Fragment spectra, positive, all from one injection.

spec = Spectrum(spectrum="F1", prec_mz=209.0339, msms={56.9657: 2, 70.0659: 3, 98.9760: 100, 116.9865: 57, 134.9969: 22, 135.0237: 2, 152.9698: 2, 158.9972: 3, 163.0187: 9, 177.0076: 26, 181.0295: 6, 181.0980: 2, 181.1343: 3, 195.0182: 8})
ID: Probably not a sample metabolite as such: calcium adduct ion, CaC5H13O6+. (p = 0.86). Retention time: 6.3 min.

spec = Spectrum(spectrum="F2", prec_mz=315.1783, msms={60.0566: 13, 70.0660: (100, "C4H8N+"), 84.0452: (13, "C4H6NO+"), 84.0816: (10, "C5H10N+"), 98.9760: 11, 112.0876: (17, "C5H10N3+"), 130.0505: (9, "C5H8NO3+"), 183.1246: (20, "C8H15N4O+"), 200.1510: (12, "C8H18N5O+"), 213.0875: (13, "C9H13N2O4+"), 227.1148: (8, "C9H15N4O3+ loss of C3H8N2O"), 272.1360: (57, "C10H18N5O4+ loss of C2H5N"), 301.1088: 5, 315.1783: (88, "C12H23N6O4+ (precursor)")})
ID: C12H23N6O4+; most likely C12H22N6O4 as [M+H]+. No structure assigned. (p = 0.81). Retention time: 6.3 min.

spec = Spectrum(spectrum="F3", prec_mz=392.2190, z="1+", msms={70.0660: (100, "C4H8N+"), 86.0972: (13, "C5H12N+"), 98.0606: 3, 120.0814: (4, "C8H10N+"), 136.0760: 3, 149.0237: 3, 181.0975: 3, 182.0816: (4, "C9H12NO3+"), 183.1498: (15, "C10H19N2O+"), 211.1447: (17, "C11H19N2O2+"), 245.1144: (6, "C10H17N2O5+"), 279.1347: (94, "C14H19N2O4+"), 343.1449: 2, 392.2188: (20, "C20H30N3O5+ (precursor)")})
ID: Tentatively Ile-Pro-Tyr, CCC(C)C(N)C(=O)N1CCCC1C(=O)NC(Cc1ccc(O)cc1)C(=O)O or a related isomer (C20H29N3O5, [M+H]+). Likely class: Carboxylic acids and derivatives. (p = 0.53). Retention time: 6.2 min.
Structure candidates for C20H29N3O5 [M+H]+, most likely first: Ile-Pro-Tyr, CCC(C)C(N)C(=O)N1CCCC1C(=O)NC(Cc1ccc(O)cc1)C(=O)O: 0.29 | Leu-Pro-Tyr, CC(C)CC(N)C(=O)N1CCCC1C(=O)NC(Cc1ccc(O)cc1)C(=O)O: 0.15 | none of these: 0.56

spec = Spectrum(spectrum="F4", prec_mz=404.1340, msms={70.0660: (31, "C4H8N+"), 84.0815: (17, "C5H10N+"), 97.0291: (9, "C5H5O2+"), 120.0815: (8, "C8H10N+"), 136.0622: (100, "C5H6N5+"), 213.0165: (10, "C5H10O7P+"), 213.0872: (7, "C9H13N2O4+"), 214.0910: 7, 256.1661: (13, "C12H22N3O3+"), 257.1699: 17, 272.1361: (35, "C10H18N5O4+"), 273.1398: 59, 376.1849: 28, 404.1360: (12, "C14H23N5O7P+ (precursor)")})
ID: Tentatively B-Factor, CCCCOP(=O)(O)OC1C(CO)OC(n2cnc3c(N)ncnc32)C1O or a related isomer (C14H22N5O7P, [M+H]+). (p = 0.50). Retention time: 6.4 min.

spec = Spectrum(spectrum="F5", prec_mz=500.2881, z="1+", msms={70.0660: (42, "C4H8N+"), 84.0815: (48, "C5H10N+"), 98.0971: (12, "C6H12N+"), 132.0812: (18, "C9H10N+"), 159.1132: (7, "C7H15N2O2+"), 201.1391: (25, "C13H17N2+"), 217.1341: (20, "C13H17N2O+"), 229.1341: (21, "C14H17N2O+"), 238.1558: (6, "C12H20N3O2+"), 245.1290: (8, "C14H17N2O2+"), 256.1662: (100, "C12H22N3O3+"), 257.1292: (14, "C15H17N2O2+"), 258.1821: (10, "C12H24N3O3+"), 500.2881: (76, "C26H38N5O5+ (precursor)")})
ID: Best ion formula, uncertain: C26H38N5O5+. (p = 0.63). Retention time: 6.5 min.

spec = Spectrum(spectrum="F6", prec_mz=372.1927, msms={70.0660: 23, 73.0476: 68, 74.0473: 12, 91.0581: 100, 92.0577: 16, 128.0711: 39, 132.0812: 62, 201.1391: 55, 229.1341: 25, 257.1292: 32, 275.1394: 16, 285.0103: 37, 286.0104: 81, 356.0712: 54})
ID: C20H26N3O4+; most likely C20H25N3O4 as [M+H]+. No structure assigned. Much of the strong signal is not assigned to this ion. Retention time: 6.3 min.

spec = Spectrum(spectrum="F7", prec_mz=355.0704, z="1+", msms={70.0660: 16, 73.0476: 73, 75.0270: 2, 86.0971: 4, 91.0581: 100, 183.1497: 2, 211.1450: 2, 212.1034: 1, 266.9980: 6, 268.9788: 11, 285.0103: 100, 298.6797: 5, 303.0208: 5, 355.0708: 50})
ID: Likely siloxane background ion. (p = 0.95). Retention time: 6.4 min.

spec = Spectrum(spectrum="F8", prec_mz=254.1605, msms={69.0344: (9, "C4H5O+"), 70.0660: 65, 84.0452: 32, 85.0292: (92, "C4H5O2+"), 86.0971: 54, 91.0397: (12, "C3H7O3+"), 115.0871: 9, 127.0394: (32, "C6H7O3+"), 145.0500: 69, 163.0605: 100, 183.1498: 23, 195.1135: 35, 211.1445: 12, 254.1617: (42, "C10H24NO6+ (precursor)")})
ID: Composition C10H24NO6+; not identified further. (p = 0.96). Retention time: 6.5 min.

spec = Spectrum(spectrum="F9", prec_mz=674.3527, z="1+", msms={70.0660: (100, "C4H8N+"), 120.0814: (20, "C8H10N+"), 126.0555: (4, "C6H8NO2+"), 147.0767: (24, "C5H11N2O3+"), 217.1344: (17, "C13H17N2O+"), 226.1190: (14, "C10H16N3O3+"), 233.1287: (12, "C13H17N2O2+"), 244.1297: (99, "C10H18N3O4+"), 245.1287: (6, "C14H17N2O2+"), 430.2298: 4, 504.2467: (22, "C24H34N5O7+"), 527.2853: (12, "C23H39N6O8+"), 618.9642: 4, 674.3524: (16, "C32H48N7O9+ (precursor)")})
ID: Tentatively CC(C)C(NC(=O)C(CO)NC(=O)C(CCC(N)=O)NC(=O)C1CCCN1C(=O)C1CCCN1C(=O)C(N)Cc1ccccc1)C(=O)O or a related isomer (C32H47N7O9, [M+H]+). Likely class: Polypeptides. (p = 0.52). Retention time: 6.2 min.
Structure candidates for C32H47N7O9 [M+H]+, most likely first: CC(C)C(NC(=O)C(CO)NC(=O)C(CCC(N)=O)NC(=O)C1CCCN1C(=O)C1CCCN1C(=O)C(N)Cc1ccccc1)C(=O)O: 0.19 | CC(N)C(=O)NC(C(=O)N1CCCC1C(=O)NC(Cc1ccc(O)cc1)C(=O)N1CCCC1C(=O)NC(CCC(N)=O)C(=O)O)C(C)C: 0.05 | CC(C)C(NC(=O)C1CCCN1C(=O)C(N)Cc1ccccc1)C(=O)NC(CO)C(=O)N1CCCC1C(=O)NC(CCC(N)=O)C(=O)O (in silico): 0.04 | none of these: 0.72

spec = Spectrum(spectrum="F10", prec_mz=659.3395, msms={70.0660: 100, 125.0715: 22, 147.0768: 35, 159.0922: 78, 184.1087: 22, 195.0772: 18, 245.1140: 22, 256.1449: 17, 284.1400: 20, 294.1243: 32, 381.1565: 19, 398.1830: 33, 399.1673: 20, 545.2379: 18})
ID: By mass alone: 159.0922 C10H11N2+, 147.0768 C5H11N2O3+, 125.0715 C6H9N2O+. Possible markers: 159.0922 (tryptophan immonium). Retention time: 6.4 min.

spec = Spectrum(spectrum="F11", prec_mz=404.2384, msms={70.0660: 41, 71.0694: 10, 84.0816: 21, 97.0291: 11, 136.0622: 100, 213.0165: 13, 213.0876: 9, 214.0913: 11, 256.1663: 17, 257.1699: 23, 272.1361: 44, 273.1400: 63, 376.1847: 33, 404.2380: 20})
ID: Best ion formula, uncertain: C21H31N4O4+. What was isolated is the M+1 isotope of that ion. Retention time: 6.3 min.

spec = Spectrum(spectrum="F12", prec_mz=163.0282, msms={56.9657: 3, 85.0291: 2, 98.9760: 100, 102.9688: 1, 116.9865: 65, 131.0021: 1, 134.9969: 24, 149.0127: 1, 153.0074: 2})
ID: Likely inorganic or metal-containing ion. (p = 0.80). Retention time: 6.5 min.

spec = Spectrum(spectrum="F13", prec_mz=604.2993, z="1+", msms={70.0660: (100, "C4H8N+"), 72.0816: (50, "C4H10N+"), 116.0712: (25, "C5H10NO2+"), 136.0761: (44, "C8H10NO+"), 169.1340: (51, "C9H17N2O+"), 197.1290: (41, "C10H17N2O2+"), 227.1032: (47, "C10H15N2O4+"), 233.1291: (41, "C13H17N2O2+"), 261.1241: (52, "C14H17N2O3+"), 326.1718: (38, "C15H24N3O5+"), 342.1816: (10, "C19H24N3O3+"), 360.1925: (25, "C19H26N3O4+"), 489.2357: (58, "C24H33N4O7+"), 604.2988: (45, "C29H42N5O9+ (precursor)")})
ID: Likely beta-casochemotide-1, CC(C)C(NC(=O)C1CCCN1C(=O)C(N)Cc1ccc(O)cc1)C(=O)NC(CCC(=O)O)C(=O)N1CCCC1C(=O)O or a close isomer (C29H41N5O9, [M+H]+). Likely class: Polypeptides. (p = 0.77). Retention time: 6.3 min.
Structure candidates for C29H41N5O9 [M+H]+, most likely first: beta-casochemotide-1, CC(C)C(NC(=O)C1CCCN1C(=O)C(N)Cc1ccc(O)cc1)C(=O)NC(CCC(=O)O)C(=O)N1CCCC1C(=O)O: 0.77 | none of these: 0.23

spec = Spectrum(spectrum="F14", prec_mz=277.1553, msms={70.0660: (100, "C4H8N+"), 72.0816: (16, "C4H10N+"), 84.0452: (24, "C4H6NO+"), 86.0972: (26, "C5H12N+"), 115.0872: (4, "C5H11N2O+"), 130.0503: (17, "C5H8NO3+"), 136.0761: (5, "C8H10NO+"), 147.0769: (8, "C5H11N2O3+"), 169.1340: (6, "C9H17N2O+"), 183.1498: 14, 197.1290: (4, "C10H17N2O2+ loss of C5H4O"), 211.1447: (22, "C11H19N2O2+ loss of C4H2O"), 227.1032: 7, 244.1298: 11})
ID: Tentatively Cyclo(Tyr-Leu), CC(C)CC1NC(=O)C(Cc2ccc(O)cc2)NC1=O or a related isomer (C15H20N2O3, [M+H]+). Likely class: Carboxylic acids and derivatives. (p = 0.53). Retention time: 6.4 min.
Structure candidates for C15H20N2O3 [M+H]+, most likely first: Cyclo(Tyr-Leu), CC(C)CC1NC(=O)C(Cc2ccc(O)cc2)NC1=O: 0.19 | CCC(C)C1NC(=O)C(Cc2ccc(O)cc2)NC1=O: 0.13 | none of these: 0.68

spec = Spectrum(spectrum="F15", prec_mz=635.3418, z="1+", msms={70.0660: (98, "C4H8N+"), 86.0971: (25, "C5H12N+"), 98.0609: 3, 126.0555: (7, "C6H8NO2+"), 195.1135: (7, "C10H15N2O2+"), 199.1086: 3, 211.1445: 3, 217.1188: (50, "C9H17N2O4+"), 296.1609: (12, "C14H22N3O4+"), 314.1719: (100, "C14H24N3O5+"), 341.1834: (6, "C15H25N4O5+"), 391.2348: 7, 427.2574: (6, "C20H35N4O6+"), 617.3279: 3})
ID: C30H47N6O9+; most likely C30H46N6O9 as [M+H]+. No structure assigned. (p = 0.78). Retention time: 6.5 min.
Structure candidates for C30H46N6O9 [M+H]+, most likely first: CC(C)CC(NC(=O)C1CCCN1C(=O)C1CCC(=O)N1)C(=O)N1CCCC1C(=O)N1CCCC1C(=O)NC(C(=O)O)C(C)O (in silico): 0.12 | none of these: 0.88

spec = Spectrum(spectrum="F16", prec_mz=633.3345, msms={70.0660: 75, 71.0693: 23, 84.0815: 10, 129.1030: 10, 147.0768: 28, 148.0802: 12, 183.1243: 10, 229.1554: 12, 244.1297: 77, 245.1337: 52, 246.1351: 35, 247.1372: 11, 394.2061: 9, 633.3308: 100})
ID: By mass alone: 147.0768 C5H11N2O3+, 129.1030 C6H13N2O+, 84.0815 C5H10N+. Retention time: 6.4 min.

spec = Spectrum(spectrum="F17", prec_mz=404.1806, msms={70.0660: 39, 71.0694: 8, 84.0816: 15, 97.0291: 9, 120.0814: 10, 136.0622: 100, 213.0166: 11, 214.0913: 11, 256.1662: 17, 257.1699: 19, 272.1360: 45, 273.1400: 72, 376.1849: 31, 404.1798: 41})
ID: Mass differences fit CO to 376.1849. By mass alone: 136.0622 C5H6N5+, 120.0814 C8H10N+, 97.0291 C5H5O2+, 84.0816 C5H10N+. Possible markers: 136.0622 (protonated adenine), 84.0816 (lysine or pipecolate immonium). Retention time: 6.3 min.

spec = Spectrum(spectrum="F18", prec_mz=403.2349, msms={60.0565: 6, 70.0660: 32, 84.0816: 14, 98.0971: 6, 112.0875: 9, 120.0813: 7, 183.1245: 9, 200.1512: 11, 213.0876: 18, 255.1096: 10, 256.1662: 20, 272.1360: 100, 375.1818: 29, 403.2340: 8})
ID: Composition C21H31N4O4+; not identified further. A better scan would help confirm this. Much of the strong signal is not assigned to this ion. Retention time: 6.3 min.

spec = Spectrum(spectrum="F19", prec_mz=553.3359, z="1+", msms={70.0660: (23, "C4H8N+"), 72.0817: (8, "C4H10N+"), 86.0972: 3, 147.0768: (16, "C5H11N2O3+"), 183.1498: (9, "C10H19N2O+"), 211.1447: (18, "C11H19N2O2+"), 227.1031: (4, "C10H15N2O4+"), 229.1553: (7, "C11H21N2O3+"), 244.1298: (100, "C10H18N3O4+"), 310.2135: (4, "C16H28N3O3+"), 325.1878: 3, 343.1984: (6, "C15H27N4O5+"), 440.2521: (4, "C20H34N5O6+"), 553.3361: (27, "C26H45N6O7+ (precursor)")})
ID: Tentatively CC(C)CC(N)C(=O)N1CCCC1C(=O)NC(C(=O)N1CCCC1C(=O)NC(CCC(N)=O)C(=O)O)C(C)C or a related isomer (C26H44N6O7, [M+H]+). (p = 0.52). Retention time: 6.2 min.
Structure candidates for C26H44N6O7 [M+H]+, most likely first: CC(C)CC(N)C(=O)N1CCCC1C(=O)NC(C(=O)N1CCCC1C(=O)NC(CCC(N)=O)C(=O)O)C(C)C: 0.33 | none of these: 0.67

spec = Spectrum(spectrum="F20", prec_mz=659.2799, z="1+", msms={70.0660: (100, "C4H8N+"), 120.0813: (14, "C8H10N+"), 147.0767: (29, "C5H11N2O3+"), 159.0922: (66, "C10H11N2+"), 227.1031: (17, "C10H15N2O4+"), 245.1141: (39, "C10H17N2O5+"), 256.1449: (17, "C15H18N3O+"), 262.1042: (14, "C9H16N3O6+"), 294.1241: (25, "C17H16N3O2+"), 344.1824: (31, "C15H26N3O6+"), 381.1566: 17, 398.1833: 35, 545.2358: (15, "C25H33N6O8+"), 659.2783: (17, "C29H39N8O10+ (precursor)")})
ID: Likely NC(=O)CCC(NC(=O)C(CC(=O)O)NC(=O)C(Cc1c[nH]c2ccccc12)NC(=O)C1CCCN1C(=O)C(N)CC(N)=O)C(=O)O or a close isomer (C29H38N8O10, [M+H]+). Likely class: Polypeptides. (p = 0.72). Retention time: 6.3 min.
Structure candidates for C29H38N8O10 [M+H]+, most likely first: NC(=O)CCC(NC(=O)C(CC(=O)O)NC(=O)C(Cc1c[nH]c2ccccc12)NC(=O)C1CCCN1C(=O)C(N)CC(N)=O)C(=O)O: 0.72 | none of these: 0.28

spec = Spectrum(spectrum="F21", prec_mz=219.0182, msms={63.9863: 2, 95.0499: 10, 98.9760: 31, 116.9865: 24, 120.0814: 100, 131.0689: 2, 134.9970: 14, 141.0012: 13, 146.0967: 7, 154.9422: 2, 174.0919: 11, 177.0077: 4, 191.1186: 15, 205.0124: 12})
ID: No confident match or formula. Retention time: 6.3 min.

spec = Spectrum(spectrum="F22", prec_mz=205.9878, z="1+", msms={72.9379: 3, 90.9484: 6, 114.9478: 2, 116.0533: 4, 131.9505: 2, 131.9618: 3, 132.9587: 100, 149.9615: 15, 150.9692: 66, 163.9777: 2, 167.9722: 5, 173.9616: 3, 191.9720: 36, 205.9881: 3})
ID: Likely inorganic or metal-containing ion. (p = 0.80). Retention time: 6.5 min.

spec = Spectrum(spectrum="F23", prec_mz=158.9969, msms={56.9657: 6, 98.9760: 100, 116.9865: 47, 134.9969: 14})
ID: Likely inorganic or metal-containing ion. (p = 0.80). Retention time: 6.5 min.

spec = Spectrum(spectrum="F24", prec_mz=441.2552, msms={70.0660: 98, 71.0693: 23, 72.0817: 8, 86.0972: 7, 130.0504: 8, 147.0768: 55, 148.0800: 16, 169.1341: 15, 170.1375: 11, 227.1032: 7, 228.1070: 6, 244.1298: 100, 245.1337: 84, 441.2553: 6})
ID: C20H34N5O6+; most likely C20H33N5O6 as [M+H]+. No structure assigned. What was isolated is the M+1 isotope of that ion. (p = 0.74). Retention time: 6.4 min.

spec = Spectrum(spectrum="F25", prec_mz=360.1929, z="1+", msms={70.0660: (100, "C4H8N+"), 98.0608: (4, "C5H8NO+"), 104.0535: 4, 116.0712: (9, "C5H10NO2+"), 120.0814: (7, "C8H10N+"), 126.0555: (5, "C6H8NO2+"), 166.0869: 1, 195.1135: 2, 217.1342: (27, "C13H17N2O+"), 229.1553: (8, "C11H21N2O3+"), 245.1291: (12, "C14H17N2O2+"), 247.1114: 1, 263.1398: (40, "C14H19N2O3+ loss of C5H7NO"), 360.1928: (26, "C19H26N3O4+ (precursor)")})
ID: Tentatively Pro-Pro-Phe, O=C(O)C(Cc1ccccc1)NC(=O)C1CCCN1C(=O)C1CCCN1 or a related isomer (C19H25N3O4, [M+H]+). Likely class: Polypeptides. (p = 0.52). Retention time: 6.3 min.
Structure candidates for C19H25N3O4 [M+H]+, most likely first: Pro-Pro-Phe, O=C(O)C(Cc1ccccc1)NC(=O)C1CCCN1C(=O)C1CCCN1: 0.35 | Pro-Phe-Pro, O=C(NC(Cc1ccccc1)C(=O)N1CCCC1C(=O)O)C1CCCN1: 0.04 | none of these: 0.61

spec = Spectrum(spectrum="F26", prec_mz=560.2728, msms={70.0660: (76, "C4H8N+"), 86.0972: 2, 120.0814: (25, "C8H10N+"), 141.1026: (27, "C7H13N2O+"), 148.0611: 1, 169.0977: (32, "C8H13N2O2+"), 217.1342: (7, "C13H17N2O+"), 245.1139: (100, "C10H17N2O5+"), 298.1544: 2, 316.1661: (10, "C17H22N3O3+"), 339.7752: 1, 392.1823: (14, "C19H26N3O6+"), 489.2348: 2, 560.2734: (16, "C27H38N5O8+ (precursor)")})
ID: Tentatively CC(N)C(=O)N1CCCC1C(=O)NC(Cc1ccccc1)C(=O)N1CCCC1C(=O)NC(CCC(=O)O)C(=O)O or a related isomer (C27H37N5O8, [M+H]+). Likely class: Polypeptides. (p = 0.59). Retention time: 6.3 min.
Structure candidates for C27H37N5O8 [M+H]+, most likely first: CC(N)C(=O)N1CCCC1C(=O)NC(Cc1ccccc1)C(=O)N1CCCC1C(=O)NC(CCC(=O)O)C(=O)O: 0.59 | none of these: 0.41

spec = Spectrum(spectrum="F27", prec_mz=244.1300, z="1+", msms={70.0660: (100, "C4H8N+"), 84.0452: 2, 84.0816: 3, 101.0715: 2, 115.0872: 2, 129.1027: 3, 130.0503: (14, "C5H8NO3+"), 130.0867: 2, 147.0768: (50, "C5H11N2O3+ loss of C5H7NO"), 147.1132: 3, 226.1554: 2, 227.1032: (8, "C10H15N2O4+ loss of NH3"), 244.1297: (51, "C10H18N3O4+ (precursor)")})
ID: Likely Pro-Gln, NC(=O)CCC(NC(=O)C1CCCN1)C(=O)O or a close isomer (C10H17N3O4, [M+H]+). Likely class: Carboxylic acids and derivatives. (p = 0.87). Retention time: 6.4 min.
Structure candidates for C10H17N3O4 [M+H]+, most likely first: Pro-Gln, NC(=O)CCC(NC(=O)C1CCCN1)C(=O)O: 0.42 | none of these: 0.58

spec = Spectrum(spectrum="F28", prec_mz=573.3155, z="1+", msms={70.0660: (35, "C4H8N+"), 112.0874: (14, "C5H10N3+"), 116.0712: (3, "C5H10NO2+"), 127.0871: (7, "C6H11N2O+"), 155.0819: (13, "C7H11N2O2+"), 157.1088: (10, "C6H13N4O+"), 169.1090: (29, "C7H13N4O+"), 197.1038: (18, "C8H13N4O2+"), 413.2307: (7, "C21H29N6O3+"), 459.2355: (3, "C22H31N6O5+"), 476.2632: (9, "C22H34N7O5+ loss of C5H7NO"), 529.2093: 8, 556.2896: (8, "C27H38N7O6+ loss of NH3"), 573.3160: (100, "C27H41N8O6+ (precursor)")})
ID: Tentatively NC(N)=NCCCC(N)C(=O)NCC(=O)N1CCCC1C(=O)NC(Cc1ccccc1)C(=O)N1CCCC1C(=O)O or a related isomer (C27H40N8O6, [M+H]+). Likely class: Polypeptides. (p = 0.52). Retention time: 6.2 min.
Structure candidates for C27H40N8O6 [M+H]+, most likely first: NC(N)=NCCCC(N)C(=O)NCC(=O)N1CCCC1C(=O)NC(Cc1ccccc1)C(=O)N1CCCC1C(=O)O: 0.12 | none of these: 0.88

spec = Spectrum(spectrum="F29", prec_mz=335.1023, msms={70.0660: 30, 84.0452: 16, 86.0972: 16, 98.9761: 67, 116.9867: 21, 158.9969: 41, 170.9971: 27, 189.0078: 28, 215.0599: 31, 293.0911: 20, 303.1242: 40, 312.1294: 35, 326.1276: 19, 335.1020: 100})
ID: Probably not a sample metabolite as such: calcium adduct ion, CaC12H23O8+. (p = 0.57). Retention time: 6.2 min.

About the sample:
Organism or sample type: Pseudomonas fluorescens
MS platform: Q Exactive
Study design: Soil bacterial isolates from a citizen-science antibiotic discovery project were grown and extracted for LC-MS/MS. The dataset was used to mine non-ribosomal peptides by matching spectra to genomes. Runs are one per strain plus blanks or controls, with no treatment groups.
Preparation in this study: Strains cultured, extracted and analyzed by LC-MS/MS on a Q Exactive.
Strain: PgKB31
Title: Tiny Earth JGI strains Batch 1
